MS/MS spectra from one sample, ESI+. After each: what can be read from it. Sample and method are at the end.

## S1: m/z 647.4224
87.0455 10 C4H7O2+
87.0810 21 C5H11O+
89.0601 85 C4H9O2+
90.0646 4
103.0756 100 C5H11O2+
104.0802 5
107.0717 6 C4H11O3+
111.0454 5 C6H7O2+
114.0928 11
117.0912 13 C6H13O2+
123.0933 7
131.1066 25 C7H15O2+
133.0875 26 C6H13O3+
147.1034 27 C7H15O3+
149.0708 16
155.0723 12
158.1174 16
173.0831 5
175.1349 5 C9H19O3+
177.1120 6 C8H17O4+
193.1000 15
217.1071 6 C10H17O5+
219.0762 7
233.1318 3
259.1111 3
447.3563 4
613.2634 4
Annotation: Best ion formula, uncertain: C30H63O14+. (p = 0.55). Retention time: 231 s.
Ranked candidates for C30H62O14 [M+H]+: CCCOCCOCCOCCOCCOCCOCCOCCOCCOCCOCCOCCOCCOCCOC 0.08; COCCOCCOCCOCCOCCOCCOCCOCCOCCOCCOCCOCCOCCOC(C)C (in silico) 0.04; not listed 0.88

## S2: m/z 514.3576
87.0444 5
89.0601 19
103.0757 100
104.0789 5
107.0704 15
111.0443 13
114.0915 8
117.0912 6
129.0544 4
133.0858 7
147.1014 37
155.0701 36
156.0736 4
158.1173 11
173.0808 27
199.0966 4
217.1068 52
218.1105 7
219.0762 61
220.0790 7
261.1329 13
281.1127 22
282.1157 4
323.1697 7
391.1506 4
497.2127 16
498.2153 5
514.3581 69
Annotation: By mass alone: 107.0704 C4H11O3+, 89.0601 C4H9O2+, 87.0444 C4H7O2+. No confident formula. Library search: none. Retention time: 229 s.

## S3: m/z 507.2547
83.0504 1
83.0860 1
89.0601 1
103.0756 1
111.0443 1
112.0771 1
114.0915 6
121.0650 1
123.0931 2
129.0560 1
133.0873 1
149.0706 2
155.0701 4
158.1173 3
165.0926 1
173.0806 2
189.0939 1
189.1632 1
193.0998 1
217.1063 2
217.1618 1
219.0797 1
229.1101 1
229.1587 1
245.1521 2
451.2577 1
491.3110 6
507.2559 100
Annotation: Best ion formula, uncertain: C22H44KO10+. Another ion of the same compound would help confirm this. Retention time: 229 s.

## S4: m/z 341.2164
87.0445 5 C4H7O2+
89.0601 85 C4H9O2+
90.0634 5
103.0756 100 C5H11O2+
104.0789 6
133.0859 41 C6H13O3+
134.0892 3
147.1014 23 C7H15O3+
177.1119 7 C8H17O4+
Annotation: Tentatively COCCOCCOCCOCCOCCOCCOCCO or a related isomer (C15H32O8, [M+H]+). Class: Organooxygen compounds. (p = 0.52). Retention time: 218 s.
Ranked candidates for C15H32O8 [M+H]+: COCCOCCOCCOCCOCCOCCOCCO 0.50; not listed 0.50

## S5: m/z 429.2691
87.0445 7 C4H7O2+
89.0602 94 C4H9O2+
90.0634 5
103.0757 100 C5H11O2+
104.0790 6
133.0859 52 C6H13O3+
134.0893 4
147.1014 25 C7H15O3+
177.1119 9 C8H17O4+
Annotation: [M+H]+ of C19H40O10, probably nonaethylene glycol monomethyl ether, COCCOCCOCCOCCOCCOCCOCCOCCOCCO. Class: Organooxygen compounds. (p = 0.76). Retention time: 229 s.
Ranked candidates for C19H40O10 [M+H]+: nonaethylene glycol monomethyl ether, COCCOCCOCCOCCOCCOCCOCCOCCOCCO 0.76; not listed 0.24

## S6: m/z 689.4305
85.0653 26 C5H9O+
87.0445 58 C4H7O2+
89.0602 31 C4H9O2+
103.0757 100 C5H11O2+
104.0802 6
117.0912 13 C6H13O2+
129.0910 27 C7H13O2+
133.0859 16 C6H13O3+
147.1015 27 C7H15O3+
155.0700 9
156.0756 3
173.0807 4
173.1170 8 C9H17O3+
193.1000 4
217.1077 4 C10H17O5+
Annotation: Best ion formula, uncertain: C32H65O15+. (p = 0.86). Retention time: 225 s.

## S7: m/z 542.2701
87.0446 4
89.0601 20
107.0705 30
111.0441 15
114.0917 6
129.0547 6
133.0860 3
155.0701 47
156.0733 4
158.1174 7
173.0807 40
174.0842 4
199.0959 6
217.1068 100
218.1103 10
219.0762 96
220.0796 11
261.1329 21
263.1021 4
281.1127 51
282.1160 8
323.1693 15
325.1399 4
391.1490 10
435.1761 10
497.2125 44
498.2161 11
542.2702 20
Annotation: Mass differences fit C2H7N to 497.2125. By mass alone: 107.0705 C4H11O3+, 89.0601 C4H9O2+. No confident formula. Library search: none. Retention time: 223 s.

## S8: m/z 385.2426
87.0445 4 C4H7O2+
89.0602 85 C4H9O2+
90.0634 4
103.0757 100 C5H11O2+
104.0789 6
107.0705 3
114.0916 4
133.0859 45 C6H13O3+
134.0892 3
147.1014 23 C7H15O3+
177.1119 8 C8H17O4+
Annotation: Tentatively COCCOCCOCCOCCOCCOCCOCCOCCO (C17H36O9, [M+H]+). Class: Organooxygen compounds. (p = 0.53). Retention time: 222 s.
Ranked candidates for C17H36O9 [M+H]+: COCCOCCOCCOCCOCCOCCOCCOCCO 0.53; not listed 0.47

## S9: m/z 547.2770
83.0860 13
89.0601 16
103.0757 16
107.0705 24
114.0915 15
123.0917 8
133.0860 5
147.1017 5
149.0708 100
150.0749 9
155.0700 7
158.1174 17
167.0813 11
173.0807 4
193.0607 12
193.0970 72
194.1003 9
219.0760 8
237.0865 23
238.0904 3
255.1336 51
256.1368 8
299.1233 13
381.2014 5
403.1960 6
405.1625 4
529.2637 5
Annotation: By mass alone: 123.0917 C7H11N2+, 107.0705 C4H11O3+, 89.0601 C4H9O2+, 83.0860 C6H11+. Formula candidates: C27H39N4O8+ (score 0.12, explains 100%). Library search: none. Retention time: 231 s.

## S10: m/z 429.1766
89.0601 19
103.0756 6 C5H11O2+
107.0705 33 C4H11O3+
123.0918 3
147.0554 4
149.0709 100 C8H9N2O+
150.0745 9
175.0501 8 C9H7N2O2+
193.0611 4
193.0970 68 C10H13N2O2+
194.1004 9
219.0762 96 C11H11N2O3+
220.0794 13
255.1335 12 C12H19N2O4+
281.1127 24 C13H17N2O5+
282.1159 4
323.1132 14 C17H15N4O3+
324.1163 4
341.1603 3
367.1397 3
429.1762 12 C21H25N4O6+ (precursor)
Annotation: Best ion formula, uncertain: C21H25N4O6+. (p = 0.56). Retention time: 220 s.
Ranked candidates for C21H24N4O6 [M+H]+: Cc1ccc(NC(=O)Nc2ccc(C)c(NC(=O)OCCOCCO)c2)cc1N=C=O (in silico) 0.14; not listed 0.86

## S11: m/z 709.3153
89.0610 1 C4H9O2+
103.0768 2 C5H11O2+
405.1704 1
473.1981 1
475.2148 1
543.2400 1
561.2502 4
562.2526 1
669.3663 1
709.3143 100 C32H50N2NaO14+ (precursor)
Annotation: Best ion formula, uncertain: C32H50N2NaO14+. Another ion of the same compound would help confirm this. (p = 0.82). Retention time: 221 s.

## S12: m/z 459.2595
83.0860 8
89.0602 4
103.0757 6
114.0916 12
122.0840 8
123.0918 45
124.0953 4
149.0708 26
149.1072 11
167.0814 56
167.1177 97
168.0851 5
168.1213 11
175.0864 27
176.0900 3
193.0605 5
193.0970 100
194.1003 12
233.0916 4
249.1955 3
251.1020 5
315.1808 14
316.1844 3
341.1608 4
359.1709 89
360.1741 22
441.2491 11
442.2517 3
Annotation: Mass differences fit H2O to 441.2491. By mass alone: 123.0918 C7H11N2+, 83.0860 C6H11+. Formula candidates: C24H35N4O5+ (score 0.08, explains 96%). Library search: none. Retention time: 219 s.

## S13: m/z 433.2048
83.0496 8 C5H7O+
89.0601 4 C4H9O2+
103.0756 4
111.0442 15 C6H7O2+
114.0915 8
127.0753 5 C7H11O2+
129.0546 6 C6H9O3+
149.0708 5
155.0701 100
156.0733 10
158.1174 7
173.0806 23 C8H13O4+
217.1067 17 C10H17O5+
233.0528 12 C5H13O10+
261.1328 3
333.1415 9
389.1801 8 C18H29O9+
433.2023 32
Annotation: Tentatively 1,4,7,14,17,20-hexaoxacyclohexacosane-8,13,21,26-tetrone, O=C1CCCCC(=O)OCCOCCOC(=O)CCCCC(=O)OCCOCCO1 (C20H32O10, [M+H]+). Class: Carboxylic acids and derivatives. (p = 0.65). Retention time: 229 s.
Ranked candidates for C20H32O10 [M+H]+: 1,4,7,14,17,20-hexaoxacyclohexacosane-8,13,21,26-tetrone, O=C1CCCCC(=O)OCCOCCOC(=O)CCCCC(=O)OCCOCCO1 0.65; not listed 0.35

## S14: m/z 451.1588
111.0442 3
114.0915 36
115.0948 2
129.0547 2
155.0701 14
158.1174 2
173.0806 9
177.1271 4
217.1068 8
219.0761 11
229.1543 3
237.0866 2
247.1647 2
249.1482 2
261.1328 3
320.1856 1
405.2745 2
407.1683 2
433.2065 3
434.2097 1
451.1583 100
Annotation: Formula candidates: C17H27N2O12+ (score 0.20, explains 83%). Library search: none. Retention time: 218 s.

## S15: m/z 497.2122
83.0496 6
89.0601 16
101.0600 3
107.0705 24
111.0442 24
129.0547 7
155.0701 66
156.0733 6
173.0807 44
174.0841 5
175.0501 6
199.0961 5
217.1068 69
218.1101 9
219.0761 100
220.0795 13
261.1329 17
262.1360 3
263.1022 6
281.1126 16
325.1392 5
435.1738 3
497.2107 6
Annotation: Likely magnesium adduct ion: MgC17H37N4O9S+. (p = 0.82). Retention time: 228 s.

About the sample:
Source: Homo sapiens
Instrument: Q Exactive
Study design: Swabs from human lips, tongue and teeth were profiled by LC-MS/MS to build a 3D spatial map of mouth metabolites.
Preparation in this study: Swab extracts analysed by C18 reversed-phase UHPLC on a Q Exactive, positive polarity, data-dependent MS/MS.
Material: mouth swab
Method: C18 RP-UHPLC, Q Exactive, positive mode
Project: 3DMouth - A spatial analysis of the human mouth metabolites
